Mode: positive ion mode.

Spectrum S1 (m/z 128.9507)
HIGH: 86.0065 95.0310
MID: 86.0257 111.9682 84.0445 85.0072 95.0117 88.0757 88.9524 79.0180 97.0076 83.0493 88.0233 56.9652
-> Formula: undetermined. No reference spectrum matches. tR 239 s.

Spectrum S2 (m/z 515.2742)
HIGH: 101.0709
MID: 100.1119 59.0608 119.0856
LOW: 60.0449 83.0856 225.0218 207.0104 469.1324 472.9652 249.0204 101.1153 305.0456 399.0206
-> Ranked ion formulas (unconfirmed): C28H39N2O7+ (score 0.33, explains 75%). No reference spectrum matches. tR 330 s.

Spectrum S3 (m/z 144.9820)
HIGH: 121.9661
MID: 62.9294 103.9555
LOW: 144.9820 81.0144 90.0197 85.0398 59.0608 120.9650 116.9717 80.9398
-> Likely inorganic or metal-containing ion. tR 471 s.

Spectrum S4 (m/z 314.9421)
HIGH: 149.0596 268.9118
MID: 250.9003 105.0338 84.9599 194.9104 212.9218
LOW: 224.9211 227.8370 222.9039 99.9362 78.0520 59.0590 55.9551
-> Likely inorganic or metal-containing ion. tR 413 s.

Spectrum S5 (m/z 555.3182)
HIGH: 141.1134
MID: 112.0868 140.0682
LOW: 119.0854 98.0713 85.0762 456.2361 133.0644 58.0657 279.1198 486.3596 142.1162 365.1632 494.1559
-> Formula: undetermined. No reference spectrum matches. tR 329 s.

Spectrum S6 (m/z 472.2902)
HIGH: 216.1233 [C10H18NO4+] 258.1696 [C13H24NO4+] 123.1168 [C9H15+] 472.2900 [C24H42NO8+ precursor]
MID: 159.0652 [C7H11O4+] 101.0233 [C4H5O3+] 81.0701 [C6H9+] 102.0913 [C5H12NO+] 201.1114 [C10H17O4+] 84.0807 [C5H10N+]
LOW: 217.1275 354.7939 99.0437 [C5H7O2+] 172.8549
-> Tentative composition C24H42NO8+. Another ion of the same compound would help confirm this. tR 253 s.

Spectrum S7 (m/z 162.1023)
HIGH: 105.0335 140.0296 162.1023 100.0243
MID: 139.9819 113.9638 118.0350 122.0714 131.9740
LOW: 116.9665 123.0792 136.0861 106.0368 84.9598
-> Tentative composition C9H12N3+. The call may need more than this one scan. Some main peaks are unassigned, so the spectrum may be mixed. tR 391 s.

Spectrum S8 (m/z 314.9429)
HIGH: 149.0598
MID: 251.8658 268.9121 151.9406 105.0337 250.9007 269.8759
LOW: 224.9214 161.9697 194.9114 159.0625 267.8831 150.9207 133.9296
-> Likely inorganic or metal-containing ion. tR 457 s.

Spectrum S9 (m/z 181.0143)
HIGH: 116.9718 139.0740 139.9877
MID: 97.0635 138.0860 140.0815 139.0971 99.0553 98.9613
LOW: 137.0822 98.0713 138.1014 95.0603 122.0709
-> Probably not a sample metabolite as such: nickel adduct ion, NiC6H9N3+. tR 525 s.

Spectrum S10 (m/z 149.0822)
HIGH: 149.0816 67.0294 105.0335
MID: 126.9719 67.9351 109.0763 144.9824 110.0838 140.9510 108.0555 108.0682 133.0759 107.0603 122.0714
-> Tentative composition C7H9N4+. tR 506 s.

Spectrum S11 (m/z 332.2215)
HIGH: 332.2218 [C20H30NO3+ precursor] 314.2105 [C20H28NO2+ (H2O lost)] 149.0598 [C9H9O2+]
MID: 286.2149
LOW: 235.7616 315.2143 301.1657 108.1229 79.8823 63.9700
-> Tentative composition C20H30NO3+. tR 385 s.

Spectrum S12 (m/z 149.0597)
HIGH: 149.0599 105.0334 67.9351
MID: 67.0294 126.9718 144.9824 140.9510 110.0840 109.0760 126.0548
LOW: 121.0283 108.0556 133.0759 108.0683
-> Ion C9H9O2+, likely [M+H]+ of C9H8O2; structure open. tR 496 s.

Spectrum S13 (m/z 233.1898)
HIGH: 233.1899 [C16H25O+ precursor]
MID: 217.1592 [C15H21O+ (CH4 lost)]
LOW: 57.0703 [C4H9+] 210.9501
-> Ion C16H25O+, likely [M+H]+ of C16H24O; structure open. tR 384 s.

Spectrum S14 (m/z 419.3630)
HIGH: 119.0854 [C9H11+] 120.0887 105.0699 [C8H9+] 384.3257 [C26H42NO+ (H2O + NH3 lost)]
MID: 117.0697 [C9H9+] 201.1112 401.2157
LOW: 199.9579 131.0853 [C10H11+] 321.3685 70.9642
-> Tentative composition C26H47N2O2+. tR 329 s.
Ranked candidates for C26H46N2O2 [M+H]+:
0.14 CC(CCC(=O)NCCN)C1CCC2C3CCC4CC(O)CCC4(C)C3CCC12C
0.03 CC(CCC(=O)NCCN)C1CCC2C3C(O)CC4CCCCC4(C)C3CCC12C (in silico)
0.83 not listed

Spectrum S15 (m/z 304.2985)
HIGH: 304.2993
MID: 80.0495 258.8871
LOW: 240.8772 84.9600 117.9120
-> Tentative composition C21H38N+. This scan alone may not settle the call. tR 463 s.

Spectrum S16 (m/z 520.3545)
HIGH: 363.1719 [C20H28O4P+] 307.1084 [C16H20O4P+] 419.2337 [C24H36O4P+]
MID: 251.0458 [C12H12O4P+] 420.2431 [C24H37O4P+•]
LOW: 180.0773
-> [M+NH4]+ of C30H47O4P; best candidate, uncertain: bis(2,4-ditert-butylphenyl) ethyl phosphate, CCOP(=O)(Oc1ccc(C(C)(C)C)cc1C(C)(C)C)Oc1ccc(C(C)(C)C)cc1C(C)(C)C. tR 485 s.
Ranked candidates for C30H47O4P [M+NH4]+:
0.65 bis(2,4-ditert-butylphenyl) ethyl phosphate, CCOP(=O)(Oc1ccc(C(C)(C)C)cc1C(C)(C)C)Oc1ccc(C(C)(C)C)cc1C(C)(C)C
0.35 not listed

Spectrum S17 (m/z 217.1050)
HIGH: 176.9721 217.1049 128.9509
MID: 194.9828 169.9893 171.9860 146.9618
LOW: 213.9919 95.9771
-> Likely inorganic or metal-containing ion. tR 221 s.

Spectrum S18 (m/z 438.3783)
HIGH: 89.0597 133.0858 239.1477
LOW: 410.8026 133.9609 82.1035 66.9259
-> Ion C23H52NO6+, likely [M+NH4]+ of C23H48O6; structure open. Likely class: Organooxygen compounds. tR 435 s.
Ranked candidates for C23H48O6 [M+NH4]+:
0.13 2-[2-[2-[2-(2-tridecoxyethoxy)ethoxy]ethoxy]ethoxy]ethanol, CCCCCCCCCCCCCOCCOCCOCCOCCOCCO
0.08 CCCCCCCCCCCC(C)OCCOCCOCCOCCOCCO (in silico)
0.03 CCCCCCCC(CCCCC)OCCOCCOCCOCCOCCO
0.76 not listed

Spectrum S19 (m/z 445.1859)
HIGH: 119.0855 [C9H11+]
MID: 69.0338 [C4H5O+] 133.0649 [C9H9O+] 149.0596 [C9H9O2+]
LOW: 147.0651 [C6H11O4+] 109.1439 351.0420 187.8911 163.0593 79.0233
-> Ion C24H29O8+, likely [M+H]+ of C24H28O8; structure open. tR 277 s.

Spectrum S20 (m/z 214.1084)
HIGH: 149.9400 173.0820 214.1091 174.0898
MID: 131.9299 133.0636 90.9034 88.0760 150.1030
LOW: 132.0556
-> Tentative composition C11H12N5+. The call may need more than this one scan. tR 550 s.

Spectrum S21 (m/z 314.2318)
HIGH: 149.0599 [C9H9O2+] 314.2326 [C17H32NO4+ precursor] 58.0656 [C3H8N+]
MID: 232.9283 105.0335 [C7H5O+] 123.1169 [C9H15+] 101.0236 [C4H5O3+]
LOW: 250.9390 84.9602 178.0475 106.8868 82.9786
-> Composition C17H32NO4+; not identified further. This scan alone may not settle the call. tR 222 s.

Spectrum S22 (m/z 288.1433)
HIGH: 123.1168 [C9H15+] 83.0492 [C5H7O+]
MID: 90.9765
LOW: 242.9061 81.0699 [C6H9+] 82.0777 84.9599 84.0444 [C4H6NO+] 175.0161 86.9989 55.0546 89.8666 267.2774 72.9623
-> Tentative composition C13H22NO6+. tR 282 s.

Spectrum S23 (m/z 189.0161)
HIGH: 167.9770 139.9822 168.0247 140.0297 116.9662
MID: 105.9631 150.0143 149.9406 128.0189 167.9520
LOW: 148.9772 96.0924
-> Likely inorganic or metal-containing ion. tR 285 s.

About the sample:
Instrument: Q Exactive
Method: C18 RP-UHPLC Q Exactive positive
Run type: blank
Data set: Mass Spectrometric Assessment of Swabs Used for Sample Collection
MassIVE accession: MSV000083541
